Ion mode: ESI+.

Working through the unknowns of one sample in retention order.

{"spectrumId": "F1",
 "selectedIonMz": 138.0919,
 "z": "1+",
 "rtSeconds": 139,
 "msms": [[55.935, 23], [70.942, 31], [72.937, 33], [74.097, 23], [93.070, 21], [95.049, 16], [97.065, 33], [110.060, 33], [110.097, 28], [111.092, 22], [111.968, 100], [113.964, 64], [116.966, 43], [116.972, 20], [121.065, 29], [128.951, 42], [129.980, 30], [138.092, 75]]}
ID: Best ion formula, uncertain: C8H12NO+. A better scan would help confirm this.

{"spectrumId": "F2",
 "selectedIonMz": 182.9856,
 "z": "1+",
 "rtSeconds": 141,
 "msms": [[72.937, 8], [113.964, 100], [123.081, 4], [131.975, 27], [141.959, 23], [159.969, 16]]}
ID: Likely inorganic or metal-containing ion.

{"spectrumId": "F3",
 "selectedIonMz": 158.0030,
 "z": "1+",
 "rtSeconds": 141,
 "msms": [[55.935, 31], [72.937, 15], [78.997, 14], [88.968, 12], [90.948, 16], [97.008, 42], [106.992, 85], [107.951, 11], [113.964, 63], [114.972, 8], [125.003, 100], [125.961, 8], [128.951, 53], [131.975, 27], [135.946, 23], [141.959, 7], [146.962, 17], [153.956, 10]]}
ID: Reads as iron adduct ion (FeC5H10O2+). A better scan would help confirm this.

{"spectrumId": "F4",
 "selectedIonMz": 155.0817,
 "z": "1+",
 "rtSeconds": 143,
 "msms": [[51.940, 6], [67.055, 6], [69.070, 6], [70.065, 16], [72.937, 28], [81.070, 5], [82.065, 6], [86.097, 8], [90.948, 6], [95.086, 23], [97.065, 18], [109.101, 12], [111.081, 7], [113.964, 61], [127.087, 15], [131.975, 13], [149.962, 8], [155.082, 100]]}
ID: Ion formula C7H11N2O2+; adduct and structure open.

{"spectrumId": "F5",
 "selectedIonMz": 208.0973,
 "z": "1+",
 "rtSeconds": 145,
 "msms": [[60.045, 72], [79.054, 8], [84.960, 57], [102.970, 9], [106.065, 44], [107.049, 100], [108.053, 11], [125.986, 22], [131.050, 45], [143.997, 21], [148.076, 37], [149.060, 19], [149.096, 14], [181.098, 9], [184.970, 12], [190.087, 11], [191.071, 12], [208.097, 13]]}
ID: Tentatively 3-acetamido-3-phenylpropanoic acid, CC(=O)NC(CC(=O)O)c1ccccc1 (C11H13NO3, [M+H]+).
Candidates for C11H13NO3 [M+H]+, with the chance of each: 3-acetamido-3-phenylpropanoic acid, CC(=O)NC(CC(=O)O)c1ccccc1 62%; something else 38%
Annotated peaks: 208.097: C11H14NO3+ (precursor); 191.071: C11H11O3+ (loss of NH3); 190.087: C11H12NO2+ (loss of H2O); 149.096: C10H13O+ (loss of CHNO2); 149.060: C9H9O2+ (loss of C2H5NO); 148.076: C9H10NO+ (loss of C2H4O2); 131.050: C9H7O+ (loss of C2H7NO2); 107.049: C7H7O+; 106.065: C7H8N+; 79.054: C6H7+; 60.045: C2H6NO+

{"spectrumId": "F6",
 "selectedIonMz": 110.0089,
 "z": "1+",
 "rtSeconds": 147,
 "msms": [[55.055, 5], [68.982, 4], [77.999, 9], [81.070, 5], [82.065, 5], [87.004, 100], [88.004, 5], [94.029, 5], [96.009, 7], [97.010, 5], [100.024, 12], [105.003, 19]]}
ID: Reads as magnesium adduct ion (MgC3H4NO2+).

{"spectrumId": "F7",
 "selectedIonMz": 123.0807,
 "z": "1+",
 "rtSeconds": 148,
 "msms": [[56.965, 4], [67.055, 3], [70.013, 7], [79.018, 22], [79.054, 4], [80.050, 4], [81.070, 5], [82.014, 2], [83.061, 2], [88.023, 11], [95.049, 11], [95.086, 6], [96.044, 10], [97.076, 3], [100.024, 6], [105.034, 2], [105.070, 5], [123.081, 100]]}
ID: Likely formula C8H10O ([M+H]+, ion C8H11O+).
Candidates for C8H10O [M+H]+, with the chance of each: 1-Phenylethanol, CC(O)c1ccccc1 12%; 2-Phenylethanol, OCCc1ccccc1 5%; 2-Methylbenzyl alcohol, Cc1ccccc1CO 5%; something else 78%
Annotated peaks: 123.081: C8H11O+ (precursor); 105.070: C8H9+ (loss of H2O); 95.086: C7H11+ (loss of CO); 95.049: C6H7O+ (loss of C2H4); 81.070: C6H9+ (loss of C2H2O); 79.054: C6H7+ (loss of C2H4O); 79.018: C5H3O+ (loss of C3H8); 67.055: C5H7+ (loss of C3H4O)

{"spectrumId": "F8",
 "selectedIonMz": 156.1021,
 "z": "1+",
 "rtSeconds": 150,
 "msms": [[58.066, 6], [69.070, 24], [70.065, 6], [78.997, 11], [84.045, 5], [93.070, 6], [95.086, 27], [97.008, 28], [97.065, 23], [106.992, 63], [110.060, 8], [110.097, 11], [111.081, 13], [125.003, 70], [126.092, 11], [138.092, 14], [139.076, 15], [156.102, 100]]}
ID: Likely formula C8H13NO2 ([M+H]+, ion C8H14NO2+).

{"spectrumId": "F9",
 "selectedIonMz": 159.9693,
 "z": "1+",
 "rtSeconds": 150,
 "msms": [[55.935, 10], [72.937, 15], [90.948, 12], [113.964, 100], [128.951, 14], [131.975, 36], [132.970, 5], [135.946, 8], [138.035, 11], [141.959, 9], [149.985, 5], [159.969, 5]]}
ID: Likely inorganic or metal-containing ion.

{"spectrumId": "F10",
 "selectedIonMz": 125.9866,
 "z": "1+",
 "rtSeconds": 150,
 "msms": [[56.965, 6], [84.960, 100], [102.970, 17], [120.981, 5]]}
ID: Reads as calcium adduct ion (CaC3H4NO2+).

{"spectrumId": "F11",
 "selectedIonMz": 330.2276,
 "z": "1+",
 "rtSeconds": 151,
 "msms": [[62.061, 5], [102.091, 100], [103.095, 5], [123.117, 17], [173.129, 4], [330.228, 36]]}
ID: Likely formula C17H31NO5 ([M+H]+, ion C17H32NO5+). Class: Fatty Acyls.
Candidates for C17H31NO5 [M+H]+, with the chance of each: CCOC(=O)CCC(=O)OC1CC(C)(C)N(CCO)C(C)(C)C1 (in silico) 20%; CCOC(=O)CCC(=O)OC(C)N1C(C)(C)CC(O)CC1(C)C 3%; something else 77%
Annotated peaks: 330.228: C17H32NO5+ (precursor); 123.117: C9H15+; 102.091: C5H12NO+; 62.061: C2H8NO+

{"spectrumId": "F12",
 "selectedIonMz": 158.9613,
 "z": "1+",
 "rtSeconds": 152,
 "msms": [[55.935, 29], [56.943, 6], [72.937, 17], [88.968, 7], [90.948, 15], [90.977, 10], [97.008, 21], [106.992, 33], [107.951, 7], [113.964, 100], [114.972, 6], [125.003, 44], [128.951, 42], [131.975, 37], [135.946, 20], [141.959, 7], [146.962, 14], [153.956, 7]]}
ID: Likely inorganic or metal-containing ion.

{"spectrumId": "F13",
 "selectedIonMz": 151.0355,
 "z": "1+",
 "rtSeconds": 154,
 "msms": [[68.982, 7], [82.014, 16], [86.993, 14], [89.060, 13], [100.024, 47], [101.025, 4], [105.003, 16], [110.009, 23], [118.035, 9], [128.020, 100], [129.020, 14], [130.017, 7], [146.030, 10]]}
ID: Reads as magnesium adduct ion (MgC5H7N2O2+).

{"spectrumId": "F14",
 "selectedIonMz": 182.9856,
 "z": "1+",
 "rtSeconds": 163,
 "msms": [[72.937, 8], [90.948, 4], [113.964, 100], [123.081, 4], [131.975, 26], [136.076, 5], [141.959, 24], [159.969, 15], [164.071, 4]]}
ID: Likely inorganic or metal-containing ion.

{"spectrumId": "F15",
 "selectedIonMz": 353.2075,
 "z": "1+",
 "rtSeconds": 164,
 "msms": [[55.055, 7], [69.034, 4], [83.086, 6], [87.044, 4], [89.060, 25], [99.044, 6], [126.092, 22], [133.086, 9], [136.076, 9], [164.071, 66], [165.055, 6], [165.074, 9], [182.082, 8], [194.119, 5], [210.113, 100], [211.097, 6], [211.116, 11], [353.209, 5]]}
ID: Low-mass fragments fit 136.076 C8H10NO+, 133.086 C6H13O3+, 126.092 C7H12NO+, 99.044 C5H7O2+, 89.060 C4H9O2+, 83.086 C6H11+. Possible markers: 89.060 (polyethylene glycol unit). Candidate ion formulas, none certain: C18H29N2O5+ (78% of fragment height).

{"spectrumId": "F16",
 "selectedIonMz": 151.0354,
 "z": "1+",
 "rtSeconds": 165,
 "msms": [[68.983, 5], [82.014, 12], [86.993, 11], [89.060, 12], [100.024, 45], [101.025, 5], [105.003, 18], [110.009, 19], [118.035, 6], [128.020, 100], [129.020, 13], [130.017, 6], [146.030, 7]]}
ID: Reads as magnesium adduct ion (MgC5H7N2O2+).

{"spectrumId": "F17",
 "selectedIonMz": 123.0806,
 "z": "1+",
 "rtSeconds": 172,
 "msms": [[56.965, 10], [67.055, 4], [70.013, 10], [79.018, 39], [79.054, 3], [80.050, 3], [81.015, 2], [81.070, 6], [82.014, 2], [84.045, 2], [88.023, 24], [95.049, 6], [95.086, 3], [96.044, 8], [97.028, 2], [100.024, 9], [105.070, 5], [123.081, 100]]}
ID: Ion formula C8H11O+; adduct and structure open. Possibly formed in the source.

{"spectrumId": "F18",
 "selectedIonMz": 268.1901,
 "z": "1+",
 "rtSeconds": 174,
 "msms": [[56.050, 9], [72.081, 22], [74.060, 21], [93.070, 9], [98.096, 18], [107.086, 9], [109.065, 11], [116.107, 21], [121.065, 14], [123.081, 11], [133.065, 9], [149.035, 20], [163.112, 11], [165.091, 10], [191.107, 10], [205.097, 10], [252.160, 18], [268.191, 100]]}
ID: Low-mass fragments fit 165.091 C10H13O2+, 163.112 C11H15O+, 123.081 C8H11O+, 121.065 C8H9O+, 116.107 C6H14NO+, 109.065 C7H9O+, 107.086 C8H11+, 98.096 C6H12N+, 93.070 C7H9+, 74.060 C3H8NO+, 72.081 C4H10N+, 56.050 C3H6N+.

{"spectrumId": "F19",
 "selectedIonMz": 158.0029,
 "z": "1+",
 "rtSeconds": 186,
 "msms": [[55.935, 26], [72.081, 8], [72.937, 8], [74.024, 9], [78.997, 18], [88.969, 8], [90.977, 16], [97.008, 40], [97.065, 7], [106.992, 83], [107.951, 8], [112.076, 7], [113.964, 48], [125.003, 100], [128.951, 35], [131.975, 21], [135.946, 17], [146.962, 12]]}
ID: No confident match or formula.

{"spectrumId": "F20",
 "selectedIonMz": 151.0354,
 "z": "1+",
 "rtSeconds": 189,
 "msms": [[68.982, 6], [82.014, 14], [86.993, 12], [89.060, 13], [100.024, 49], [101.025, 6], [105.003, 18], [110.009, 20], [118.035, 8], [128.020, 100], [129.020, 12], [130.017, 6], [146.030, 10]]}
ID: Reads as magnesium adduct ion (MgC5H7N2O2+).

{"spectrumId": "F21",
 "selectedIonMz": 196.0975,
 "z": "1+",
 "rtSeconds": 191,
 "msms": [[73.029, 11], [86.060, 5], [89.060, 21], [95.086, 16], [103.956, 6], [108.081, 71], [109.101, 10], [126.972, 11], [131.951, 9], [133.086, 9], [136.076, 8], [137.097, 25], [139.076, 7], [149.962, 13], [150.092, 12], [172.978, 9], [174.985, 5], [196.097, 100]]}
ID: Best ion formula, uncertain: C10H14NO3+. Possibly formed in the source.
Annotated peaks: 196.097: C10H14NO3+ (precursor); 150.092: C9H12NO+ (loss of CH2O2); 139.076: C8H11O2+ (loss of C2H3NO); 137.097: C9H13O+ (loss of CHNO2); 136.076: C8H10NO+ (loss of C2H4O2); 109.101: C8H13+ (loss of C2HNO3); 108.081: C7H10N+ (loss of C3H4O3); 95.086: C7H11+; 89.060: C4H9O2+; 86.060: C4H8NO+; 73.029: C3H5O2+

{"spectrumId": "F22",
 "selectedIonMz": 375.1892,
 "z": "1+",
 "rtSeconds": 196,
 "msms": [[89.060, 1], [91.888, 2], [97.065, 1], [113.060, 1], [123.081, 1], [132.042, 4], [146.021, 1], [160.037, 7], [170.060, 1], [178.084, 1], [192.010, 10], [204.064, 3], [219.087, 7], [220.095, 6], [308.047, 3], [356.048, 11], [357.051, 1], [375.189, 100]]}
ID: Best ion formula, uncertain: C18H28N2NaO5+. Another ion of the same compound would help confirm this.
Annotated peaks: 375.189: C18H28N2NaO5+ (precursor); 220.095: C10H15NNaO3+; 219.087: C10H14NNaO3+•; 204.064: C9H11NNaO3+; 178.084: C8H13NNaO2+; 170.060: C11H8NO+; 160.037: C7H7NNaO2+; 146.021: C6H5NNaO2+; 132.042: C6H7NNaO+; 123.081: C8H11O+; 113.060: C6H9O2+; 97.065: C6H9O+

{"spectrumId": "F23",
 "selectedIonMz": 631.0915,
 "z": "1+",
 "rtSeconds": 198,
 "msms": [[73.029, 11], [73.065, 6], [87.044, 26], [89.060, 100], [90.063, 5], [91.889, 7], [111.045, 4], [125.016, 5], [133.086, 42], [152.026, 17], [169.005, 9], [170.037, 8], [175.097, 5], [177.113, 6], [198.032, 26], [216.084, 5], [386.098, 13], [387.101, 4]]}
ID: Low-mass fragments fit 133.086 C6H13O3+, 89.060 C4H9O2+, 87.044 C4H7O2+, 73.065 C4H9O+, 73.029 C3H5O2+. Possible markers: 133.086 (polyethylene glycol unit), 89.060 (polyethylene glycol unit).

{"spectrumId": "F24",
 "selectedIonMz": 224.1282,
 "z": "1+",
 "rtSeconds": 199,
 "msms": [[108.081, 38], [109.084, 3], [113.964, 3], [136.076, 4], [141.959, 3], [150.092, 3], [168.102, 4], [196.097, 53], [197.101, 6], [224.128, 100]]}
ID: Best ion formula, uncertain: C12H18NO3+.
Annotated peaks: 224.128: C12H18NO3+ (precursor); 196.097: C10H14NO3+ (loss of C2H4); 168.102: C9H14NO2+ (loss of C3H4O); 150.092: C9H12NO+ (loss of C3H6O2); 136.076: C8H10NO+ (loss of C4H8O2); 108.081: C7H10N+

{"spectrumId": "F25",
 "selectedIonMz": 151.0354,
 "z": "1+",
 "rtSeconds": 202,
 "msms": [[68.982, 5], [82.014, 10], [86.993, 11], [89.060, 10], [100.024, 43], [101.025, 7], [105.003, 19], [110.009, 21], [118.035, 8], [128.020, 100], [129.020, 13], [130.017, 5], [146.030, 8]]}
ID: Reads as magnesium adduct ion (MgC5H7N2O2+).
